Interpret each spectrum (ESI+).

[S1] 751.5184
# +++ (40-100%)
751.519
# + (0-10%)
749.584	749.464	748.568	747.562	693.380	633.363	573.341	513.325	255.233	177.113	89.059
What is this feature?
Best ion formula, uncertain: C37H76NaO13+. Another ion of the same compound would help confirm this. RT = 413 s

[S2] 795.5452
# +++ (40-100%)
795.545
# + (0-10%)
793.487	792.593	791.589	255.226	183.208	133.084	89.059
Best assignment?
Ion formula C39H80NaO14+; adduct and structure open. Another ion of the same compound would help confirm this. RT = 414 s

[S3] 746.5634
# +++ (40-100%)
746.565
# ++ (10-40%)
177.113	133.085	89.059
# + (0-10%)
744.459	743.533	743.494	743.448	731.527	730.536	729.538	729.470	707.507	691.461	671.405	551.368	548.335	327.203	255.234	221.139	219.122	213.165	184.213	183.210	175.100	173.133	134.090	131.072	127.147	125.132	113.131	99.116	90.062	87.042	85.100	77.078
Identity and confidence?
Best ion formula, uncertain: C37H80NO13+. RT = 414 s.
Structure candidates for C37H76O13 [M+NH4]+, most likely first: CCCCCCCCCCCCCOCCOCCOCCOCCOCCOCCOCCOCCOCCOCCOCCOCCO 27%; CC(C)CCCCCCCCCCOCCOCCOCCOCCOCCOCCOCCOCCOCCOCCOCCOCCO 4%; CCCCCCC(CCCCC)COCCOCCOCCOCCOCCOCCOCCOCCOCCOCCOCCOCCO 3%; none of these 66%

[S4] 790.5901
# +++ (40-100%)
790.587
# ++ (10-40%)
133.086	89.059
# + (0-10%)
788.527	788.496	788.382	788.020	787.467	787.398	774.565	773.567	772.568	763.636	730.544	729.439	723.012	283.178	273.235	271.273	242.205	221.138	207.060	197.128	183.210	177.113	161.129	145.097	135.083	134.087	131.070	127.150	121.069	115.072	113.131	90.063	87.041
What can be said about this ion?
C39H84NO14+; most likely C39H80O14 as [M+NH4]+. No structure assigned. Class: Organooxygen compounds. A better scan would help confirm this. RT = 414 s.
Structure candidates for C39H80O14 [M+NH4]+, most likely first: CCCCCCCCCCCCCOCCOCCOCCOCCOCCOCCOCCOCCOCCOCCOCCOCCOCCO 28%; none of these 72%

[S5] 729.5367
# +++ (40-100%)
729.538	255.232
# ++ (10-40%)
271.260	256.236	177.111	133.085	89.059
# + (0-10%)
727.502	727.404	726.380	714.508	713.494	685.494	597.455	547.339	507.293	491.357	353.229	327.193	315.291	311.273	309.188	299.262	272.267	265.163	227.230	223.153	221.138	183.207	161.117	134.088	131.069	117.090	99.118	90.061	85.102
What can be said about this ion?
C37H77O13+; most likely C37H76O13 as [M+H]+. No structure assigned. Class: Organooxygen compounds. RT = 414 s.
Structure candidates for C37H76O13 [M+H]+, most likely first: CCCCCCCCCCCCCOCCOCCOCCOCCOCCOCCOCCOCCOCCOCCOCCOCCO 30%; none of these 70%

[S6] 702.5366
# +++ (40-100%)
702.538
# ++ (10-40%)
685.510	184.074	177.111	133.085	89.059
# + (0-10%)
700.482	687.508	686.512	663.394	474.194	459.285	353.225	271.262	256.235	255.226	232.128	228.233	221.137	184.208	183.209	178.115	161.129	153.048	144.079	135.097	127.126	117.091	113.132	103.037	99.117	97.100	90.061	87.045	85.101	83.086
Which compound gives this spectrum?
Neutral losses: NH3 to 685.510. Small ions: 113.132 C8H17+, 89.059 C4H9O2+, 85.101 C6H13+. RT = 415 s

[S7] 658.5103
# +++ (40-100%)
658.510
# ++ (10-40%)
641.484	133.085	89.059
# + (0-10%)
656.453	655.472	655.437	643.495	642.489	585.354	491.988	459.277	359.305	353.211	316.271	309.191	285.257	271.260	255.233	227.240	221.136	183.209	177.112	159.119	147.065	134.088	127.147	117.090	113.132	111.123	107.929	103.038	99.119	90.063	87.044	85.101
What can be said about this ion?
Tentatively C13-Alcohol-10-ethoxylate, CCCCCCCCCCCCCOCCOCCOCCOCCOCCOCCOCCOCCOCCOCCO or a related isomer (C33H68O11, [M+NH4]+). Class: Organooxygen compounds. RT = 416 s.
Structure candidates for C33H68O11 [M+NH4]+, most likely first: C13-Alcohol-10-ethoxylate, CCCCCCCCCCCCCOCCOCCOCCOCCOCCOCCOCCOCCOCCOCCO 40%; CC(C)CCCCCCCCCCOCCOCCOCCOCCOCCOCCOCCOCCOCCOCCO 7%; none of these 53%

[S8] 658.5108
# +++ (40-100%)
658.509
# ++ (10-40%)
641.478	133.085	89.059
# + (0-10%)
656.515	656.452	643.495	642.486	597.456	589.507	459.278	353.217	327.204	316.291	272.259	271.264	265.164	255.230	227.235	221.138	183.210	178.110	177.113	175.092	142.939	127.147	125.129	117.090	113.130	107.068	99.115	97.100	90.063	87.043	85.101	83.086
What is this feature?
Tentatively C13-Alcohol-10-ethoxylate, CCCCCCCCCCCCCOCCOCCOCCOCCOCCOCCOCCOCCOCCOCCO or a related isomer (C33H68O11, [M+NH4]+). Class: Organooxygen compounds. RT = 417 s.
Structure candidates for C33H68O11 [M+NH4]+, most likely first: C13-Alcohol-10-ethoxylate, CCCCCCCCCCCCCOCCOCCOCCOCCOCCOCCOCCOCCOCCOCCO 40%; CC(C)CCCCCCCCCCOCCOCCOCCOCCOCCOCCOCCOCCOCCOCCO 7%; none of these 53%

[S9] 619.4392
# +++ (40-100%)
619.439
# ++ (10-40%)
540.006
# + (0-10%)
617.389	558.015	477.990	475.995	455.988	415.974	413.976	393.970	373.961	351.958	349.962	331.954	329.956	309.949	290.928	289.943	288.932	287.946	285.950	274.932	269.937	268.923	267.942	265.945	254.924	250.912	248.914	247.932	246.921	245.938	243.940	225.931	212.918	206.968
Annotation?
Ion formula C31H64NaO10+; adduct and structure open. Another ion of the same compound would help confirm this. RT = 417 s

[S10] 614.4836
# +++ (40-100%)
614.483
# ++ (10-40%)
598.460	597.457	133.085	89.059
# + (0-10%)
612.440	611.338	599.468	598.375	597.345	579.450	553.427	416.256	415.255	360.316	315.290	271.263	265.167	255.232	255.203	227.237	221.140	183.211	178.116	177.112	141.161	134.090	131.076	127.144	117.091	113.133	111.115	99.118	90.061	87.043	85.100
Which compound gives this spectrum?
Tentatively CCCCCCCCCCCCCOCCOCCOCCOCCOCCOCCOCCOCCOCCO or a related isomer (C31H64O10, [M+NH4]+). Class: Organooxygen compounds. RT = 418 s.
Structure candidates for C31H64O10 [M+NH4]+, most likely first: CCCCCCCCCCCCCOCCOCCOCCOCCOCCOCCOCCOCCOCCO 37%; CC(C)CCCCCCCCCCOCCOCCOCCOCCOCCOCCOCCOCCOCCO 6%; CCCCCCCCCCC(C)COCCOCCOCCOCCOCCOCCOCCOCCOCCO 4%; none of these 53%

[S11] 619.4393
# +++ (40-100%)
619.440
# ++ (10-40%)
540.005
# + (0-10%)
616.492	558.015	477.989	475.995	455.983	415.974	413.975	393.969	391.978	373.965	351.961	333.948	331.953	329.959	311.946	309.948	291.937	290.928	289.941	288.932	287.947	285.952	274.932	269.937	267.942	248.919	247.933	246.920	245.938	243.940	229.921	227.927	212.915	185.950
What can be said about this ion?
Best ion formula, uncertain: C31H64NaO10+. Another ion of the same compound would help confirm this. RT = 418 s

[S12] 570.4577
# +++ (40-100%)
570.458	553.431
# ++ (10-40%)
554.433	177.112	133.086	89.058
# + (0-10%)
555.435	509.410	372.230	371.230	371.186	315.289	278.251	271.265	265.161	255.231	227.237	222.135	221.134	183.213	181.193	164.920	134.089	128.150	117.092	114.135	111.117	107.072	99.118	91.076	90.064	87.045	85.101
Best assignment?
C29H64NO9+; most likely C29H60O9 as [M+NH4]+. No structure assigned. A better scan would help confirm this. RT = 419 s.
Structure candidates for C29H60O9 [M+NH4]+, most likely first: CCCCCCCCCCCCCOCCOCCOCCOCCOCCOCCOCCOCCO 10%; CC(C)CCCCCCCCCCOCCOCCOCCOCCOCCOCCOCCOCCO 3%; none of these 87%

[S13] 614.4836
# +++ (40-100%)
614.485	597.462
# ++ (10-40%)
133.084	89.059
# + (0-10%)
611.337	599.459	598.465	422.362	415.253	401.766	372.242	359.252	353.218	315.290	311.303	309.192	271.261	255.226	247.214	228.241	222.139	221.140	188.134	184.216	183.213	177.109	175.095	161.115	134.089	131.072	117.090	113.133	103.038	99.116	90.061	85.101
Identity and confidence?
Best ion formula, uncertain: C31H68NO10+. A better scan would help confirm this. RT = 419 s

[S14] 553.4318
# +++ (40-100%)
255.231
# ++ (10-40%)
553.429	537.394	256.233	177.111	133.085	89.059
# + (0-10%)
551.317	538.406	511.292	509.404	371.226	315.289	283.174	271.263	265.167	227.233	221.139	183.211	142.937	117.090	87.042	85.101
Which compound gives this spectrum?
C29H61O9+; most likely C29H60O9 as [M+H]+. No structure assigned. Class: Organooxygen compounds. RT = 420 s.
Structure candidates for C29H60O9 [M+H]+, most likely first: CCCCCCCCCCCCCOCCOCCOCCOCCOCCOCCOCCOCCO 42%; none of these 58%

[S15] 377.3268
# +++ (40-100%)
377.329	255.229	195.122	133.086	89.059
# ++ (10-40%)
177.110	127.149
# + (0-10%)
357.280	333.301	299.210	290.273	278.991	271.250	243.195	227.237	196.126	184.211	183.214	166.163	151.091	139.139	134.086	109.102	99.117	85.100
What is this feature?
Candidate ion formulas, none certain: C21H45O5+ (score 0.41, explains 45%). Small ions: 99.117 C7H15+, 89.059 C4H9O2+, 85.100 C6H13+. RT = 423 s

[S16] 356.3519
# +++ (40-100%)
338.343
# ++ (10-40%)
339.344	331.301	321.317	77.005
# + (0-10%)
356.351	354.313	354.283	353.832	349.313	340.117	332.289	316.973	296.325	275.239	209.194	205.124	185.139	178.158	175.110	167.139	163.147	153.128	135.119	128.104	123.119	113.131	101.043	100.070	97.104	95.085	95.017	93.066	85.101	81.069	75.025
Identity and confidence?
C22H46NO2+; most likely C22H45NO2 as [M+H]+. No structure assigned. RT = 429 s

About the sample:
Species: Homo sapiens
MS platform: maXis
Study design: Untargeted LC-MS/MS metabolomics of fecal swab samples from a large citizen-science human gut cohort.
Sample: clinical group: unhealthy (not otherwise specified); extract: 90% ethanol, resuspended in 50% methanol; material: feces
Project: AmericanGut3K dataset
Keywords: Fecal
